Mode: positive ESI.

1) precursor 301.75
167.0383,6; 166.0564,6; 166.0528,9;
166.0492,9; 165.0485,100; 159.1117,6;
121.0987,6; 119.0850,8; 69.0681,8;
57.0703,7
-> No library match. Formula: undetermined. Low-mass fragments fit 57.0703 C4H9+. Retention 729 s.

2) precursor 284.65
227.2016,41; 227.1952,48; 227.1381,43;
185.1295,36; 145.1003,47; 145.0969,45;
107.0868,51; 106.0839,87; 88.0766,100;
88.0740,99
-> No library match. Formula: undetermined. Retention 729 s.

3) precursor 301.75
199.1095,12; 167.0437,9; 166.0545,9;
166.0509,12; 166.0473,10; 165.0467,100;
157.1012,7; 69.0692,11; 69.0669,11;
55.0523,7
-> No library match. Formula: undetermined. Retention 731 s.

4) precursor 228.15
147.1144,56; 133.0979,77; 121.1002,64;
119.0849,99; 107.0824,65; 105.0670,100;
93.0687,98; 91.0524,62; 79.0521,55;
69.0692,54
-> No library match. Formula: undetermined. Retention 730 s.

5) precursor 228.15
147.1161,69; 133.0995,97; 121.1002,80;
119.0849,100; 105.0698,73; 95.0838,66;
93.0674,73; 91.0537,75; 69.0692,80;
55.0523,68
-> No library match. Formula: undetermined. Low-mass fragments fit 105.0698 C8H9+. Retention 731 s.

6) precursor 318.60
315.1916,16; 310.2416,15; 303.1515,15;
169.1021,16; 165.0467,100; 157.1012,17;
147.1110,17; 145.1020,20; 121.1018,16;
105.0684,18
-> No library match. Formula: undetermined. Retention 730 s.

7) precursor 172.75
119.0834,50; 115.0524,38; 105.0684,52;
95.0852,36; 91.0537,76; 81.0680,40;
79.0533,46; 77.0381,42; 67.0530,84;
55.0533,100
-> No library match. Formula: undetermined. Retention 731 s.

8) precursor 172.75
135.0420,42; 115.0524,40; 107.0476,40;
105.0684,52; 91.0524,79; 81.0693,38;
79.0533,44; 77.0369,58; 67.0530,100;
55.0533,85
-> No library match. Formula: undetermined. Retention 729 s.

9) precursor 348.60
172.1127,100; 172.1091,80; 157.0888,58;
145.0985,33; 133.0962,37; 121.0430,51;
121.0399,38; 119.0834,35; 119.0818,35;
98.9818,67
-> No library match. Formula: undetermined. Low-mass fragments fit 119.0818 C4H11N2O2+. Retention 732 s.

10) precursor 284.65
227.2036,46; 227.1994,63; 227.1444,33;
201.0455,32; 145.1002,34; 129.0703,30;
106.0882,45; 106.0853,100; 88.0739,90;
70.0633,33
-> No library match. Formula: undetermined. Retention 730 s.

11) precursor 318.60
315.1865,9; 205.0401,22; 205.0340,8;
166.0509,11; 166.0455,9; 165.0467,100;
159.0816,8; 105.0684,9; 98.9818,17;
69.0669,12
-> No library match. Formula: undetermined. Retention 730 s.

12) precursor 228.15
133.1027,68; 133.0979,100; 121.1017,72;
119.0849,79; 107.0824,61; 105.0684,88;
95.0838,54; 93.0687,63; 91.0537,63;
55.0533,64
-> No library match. Formula: undetermined. Low-mass fragments fit 121.1017 C9H13+. Retention 731 s.

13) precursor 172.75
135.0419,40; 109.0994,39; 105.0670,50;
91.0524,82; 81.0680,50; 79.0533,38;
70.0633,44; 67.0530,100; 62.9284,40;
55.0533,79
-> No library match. Formula: undetermined. Retention 730 s.

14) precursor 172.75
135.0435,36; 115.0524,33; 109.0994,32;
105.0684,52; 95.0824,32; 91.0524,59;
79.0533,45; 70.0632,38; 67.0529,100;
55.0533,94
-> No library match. Formula: undetermined. Retention 731 s.

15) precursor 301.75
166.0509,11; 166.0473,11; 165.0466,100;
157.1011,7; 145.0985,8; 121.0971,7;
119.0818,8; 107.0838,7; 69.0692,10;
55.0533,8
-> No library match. Formula: undetermined. Retention 732 s.

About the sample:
Source given for the study: Water
Method: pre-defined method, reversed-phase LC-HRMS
Material: river water passive sampler extract
Repository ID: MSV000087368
